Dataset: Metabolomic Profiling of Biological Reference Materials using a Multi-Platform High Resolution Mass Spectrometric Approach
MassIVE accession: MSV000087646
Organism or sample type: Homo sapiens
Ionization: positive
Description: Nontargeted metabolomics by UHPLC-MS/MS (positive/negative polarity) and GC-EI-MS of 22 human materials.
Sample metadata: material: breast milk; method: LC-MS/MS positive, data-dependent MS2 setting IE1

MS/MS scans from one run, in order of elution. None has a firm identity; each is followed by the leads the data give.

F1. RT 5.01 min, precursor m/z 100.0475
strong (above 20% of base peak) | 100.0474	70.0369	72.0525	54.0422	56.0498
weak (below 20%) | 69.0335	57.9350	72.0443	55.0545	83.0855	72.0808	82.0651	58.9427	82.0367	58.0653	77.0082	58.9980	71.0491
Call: Tentative composition C5H7O2+. What was isolated is the M+1 isotope of that ion.

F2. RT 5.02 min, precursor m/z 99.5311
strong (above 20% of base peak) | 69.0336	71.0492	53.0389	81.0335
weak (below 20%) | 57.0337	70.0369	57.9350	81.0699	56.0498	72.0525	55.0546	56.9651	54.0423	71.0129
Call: No annotation.

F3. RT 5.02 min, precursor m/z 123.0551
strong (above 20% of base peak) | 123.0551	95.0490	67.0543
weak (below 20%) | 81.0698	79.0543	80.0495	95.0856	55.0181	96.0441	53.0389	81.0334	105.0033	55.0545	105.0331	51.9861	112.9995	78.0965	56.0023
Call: The ion is C6H7N2O+.

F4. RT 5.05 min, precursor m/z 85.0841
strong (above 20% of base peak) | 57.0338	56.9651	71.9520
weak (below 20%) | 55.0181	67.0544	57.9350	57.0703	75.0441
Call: Tentative composition C5H10N+. What was isolated is the M+1 isotope of that ion.

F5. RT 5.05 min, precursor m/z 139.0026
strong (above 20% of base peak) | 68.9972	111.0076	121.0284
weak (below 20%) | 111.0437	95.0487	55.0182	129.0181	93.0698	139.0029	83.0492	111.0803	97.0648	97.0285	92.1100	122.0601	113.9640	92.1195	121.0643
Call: Tentative composition C6H3O4+. A better scan would help confirm this. Estimated probability 0.72.
Assigned peaks: m/z 139.0029 C6H3O4+ precursor | m/z 111.0076 C5H3O3+ (CO lost) | m/z 68.9972 C3HO2+ (C3H2O2 lost) | m/z 55.0182 C3H3O+ (C3O3 lost)

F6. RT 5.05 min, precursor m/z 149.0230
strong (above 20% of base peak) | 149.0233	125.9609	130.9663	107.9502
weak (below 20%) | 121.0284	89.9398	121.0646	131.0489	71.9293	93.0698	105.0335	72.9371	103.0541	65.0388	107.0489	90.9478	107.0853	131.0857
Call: Reads as inorganic or metal-containing ion. Estimated probability 0.80.

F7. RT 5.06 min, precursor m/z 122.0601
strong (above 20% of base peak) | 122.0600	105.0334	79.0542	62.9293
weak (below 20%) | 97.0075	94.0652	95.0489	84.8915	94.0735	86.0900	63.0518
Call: [M+H]+ of C7H7NO; a weak lead is Benzamide, NC(=O)c1ccccc1 or something close to it. Class: Benzene and substituted derivatives. Estimated probability 0.65.
Chance of each structure for C7H7NO [M+H]+: Benzamide, NC(=O)c1ccccc1 (34%) | 4-azatricyclo[3.3.0.02,8]oct-6-en-3-one, O=C1NC2C=CC3C1C23 (17%) | 2-azabicyclo[2.2.2]octa-5,7-dien-3-one, O=C1NC2C=CC1C=C2 (7%) | 5-isocyanatocyclohexa-1,3-diene, O=C=NC1C=CC=CC1 (3%) | something else (39%)
Assigned peaks: m/z 122.0600 C7H8NO+ precursor | m/z 105.0334 C7H5O+ (NH3 lost) | m/z 95.0489 C6H7O+ (HCN lost) | m/z 94.0652 C6H8N+ (CO lost) | m/z 79.0542 C6H7+ (HNCO lost)

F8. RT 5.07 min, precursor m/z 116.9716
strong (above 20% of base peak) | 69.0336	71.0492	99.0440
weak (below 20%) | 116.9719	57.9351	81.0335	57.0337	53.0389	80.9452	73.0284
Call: Unassigned.

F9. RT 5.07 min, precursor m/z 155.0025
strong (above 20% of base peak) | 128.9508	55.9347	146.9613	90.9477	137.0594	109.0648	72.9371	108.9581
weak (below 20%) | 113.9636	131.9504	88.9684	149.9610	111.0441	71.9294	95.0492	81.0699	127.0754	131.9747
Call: Reads as inorganic or metal-containing ion. Estimated probability 0.80.

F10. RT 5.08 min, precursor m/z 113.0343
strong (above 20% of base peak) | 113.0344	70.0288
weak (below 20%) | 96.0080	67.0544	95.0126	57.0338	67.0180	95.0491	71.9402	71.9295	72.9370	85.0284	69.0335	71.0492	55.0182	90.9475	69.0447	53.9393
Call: Likely Uracil, O=c1cc[nH]c(=O)[nH]1 (C4H4N2O2, [M+H]+).

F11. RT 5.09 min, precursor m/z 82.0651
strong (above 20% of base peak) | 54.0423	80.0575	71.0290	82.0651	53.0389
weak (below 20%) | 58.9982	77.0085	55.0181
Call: By mass alone: 53.0389 C4H5+.

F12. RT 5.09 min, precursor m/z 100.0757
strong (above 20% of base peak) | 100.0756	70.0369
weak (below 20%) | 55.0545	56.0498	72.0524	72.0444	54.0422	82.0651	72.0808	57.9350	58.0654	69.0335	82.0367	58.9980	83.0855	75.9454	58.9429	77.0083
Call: The ion is C5H10NO+.

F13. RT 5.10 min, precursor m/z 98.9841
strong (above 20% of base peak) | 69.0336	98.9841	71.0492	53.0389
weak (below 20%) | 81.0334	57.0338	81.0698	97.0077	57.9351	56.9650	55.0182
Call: Unknown.

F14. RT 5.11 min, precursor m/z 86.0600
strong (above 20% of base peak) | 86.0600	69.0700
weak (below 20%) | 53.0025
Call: The ion is C4H8NO+. A better scan would help confirm this.

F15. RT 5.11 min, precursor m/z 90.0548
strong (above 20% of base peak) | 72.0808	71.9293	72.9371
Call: Tentative composition C3H8NO2+. Some main peaks are unassigned, so the spectrum may be mixed.

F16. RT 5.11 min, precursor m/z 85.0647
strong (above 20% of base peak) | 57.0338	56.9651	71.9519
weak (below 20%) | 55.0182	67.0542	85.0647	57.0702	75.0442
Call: Ion C5H9O+, likely [M+H]+ of C5H8O; structure open. Estimated probability 0.74.
Chance of each structure for C5H8O [M+H]+: Ethyl vinyl ketone, C=CC(=O)CC (19%) | 4-pentenal, C=CCCC=O (4%) | pent-3-en-2-one, CC=CC(C)=O (4%) | something else (73%)
Assigned peaks: m/z 85.0647 C5H9O+ precursor | m/z 67.0542 C5H7+ (H2O lost) | m/z 57.0338 C3H5O+ (C2H4 lost) | m/z 55.0182 C3H3O+ (C2H6 lost)

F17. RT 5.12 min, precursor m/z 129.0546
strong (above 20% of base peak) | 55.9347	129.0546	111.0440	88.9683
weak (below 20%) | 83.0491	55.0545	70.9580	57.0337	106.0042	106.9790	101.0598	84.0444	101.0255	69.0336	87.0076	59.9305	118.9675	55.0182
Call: Tentative composition C6H9O3+.

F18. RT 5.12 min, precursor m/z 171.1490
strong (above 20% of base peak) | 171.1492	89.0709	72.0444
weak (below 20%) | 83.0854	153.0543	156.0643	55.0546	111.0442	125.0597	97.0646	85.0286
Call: Ion C9H19N2O+, likely [M+H]+ of C9H18N2O; structure open. Estimated probability 0.89.
Chance of each structure for C9H18N2O [M+H]+: 3-Cyclohexyl-1,1-dimethylurea, CN(C)C(=O)NC1CCCCC1 (28%) | something else (72%)
Assigned peaks: m/z 171.1492 C9H19N2O+ precursor | m/z 89.0709 C3H9N2O+ (C6H10 lost) | m/z 83.0854 C6H11+ (C3H8N2O lost) | m/z 72.0444 C3H6NO+ (C6H13N lost) | m/z 55.0546 C4H7+

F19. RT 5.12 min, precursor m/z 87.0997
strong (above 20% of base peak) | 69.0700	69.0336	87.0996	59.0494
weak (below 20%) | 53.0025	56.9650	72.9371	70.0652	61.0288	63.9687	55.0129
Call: The ion is C5H12N+. What was isolated is the M+1 isotope of that ion. Estimated probability 0.93.

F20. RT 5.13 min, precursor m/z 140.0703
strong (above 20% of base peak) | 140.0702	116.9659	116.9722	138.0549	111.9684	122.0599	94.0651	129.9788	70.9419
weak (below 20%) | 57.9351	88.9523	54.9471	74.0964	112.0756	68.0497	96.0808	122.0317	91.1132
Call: The ion is C7H10NO2+.

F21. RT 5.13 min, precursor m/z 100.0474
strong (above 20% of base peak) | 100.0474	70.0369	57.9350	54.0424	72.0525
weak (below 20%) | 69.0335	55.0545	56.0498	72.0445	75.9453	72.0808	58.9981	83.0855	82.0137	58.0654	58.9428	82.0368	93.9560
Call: The ion is C5H7O2+. What was isolated is the M+1 isotope of that ion.

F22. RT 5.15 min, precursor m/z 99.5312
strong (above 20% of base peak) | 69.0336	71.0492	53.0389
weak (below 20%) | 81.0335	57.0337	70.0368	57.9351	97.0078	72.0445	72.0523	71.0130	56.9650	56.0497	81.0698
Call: Unassigned.

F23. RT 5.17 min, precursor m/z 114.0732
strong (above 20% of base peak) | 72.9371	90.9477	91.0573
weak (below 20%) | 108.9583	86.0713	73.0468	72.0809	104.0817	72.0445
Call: Unassigned.

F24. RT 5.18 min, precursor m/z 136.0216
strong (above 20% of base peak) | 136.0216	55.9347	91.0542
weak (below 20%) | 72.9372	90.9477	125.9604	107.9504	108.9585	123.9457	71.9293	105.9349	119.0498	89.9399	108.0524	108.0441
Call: Reads as inorganic or metal-containing ion. Estimated probability 0.80.

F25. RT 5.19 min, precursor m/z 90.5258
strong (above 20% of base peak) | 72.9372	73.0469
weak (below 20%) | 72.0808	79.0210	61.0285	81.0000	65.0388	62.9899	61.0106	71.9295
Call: No confident match or formula.
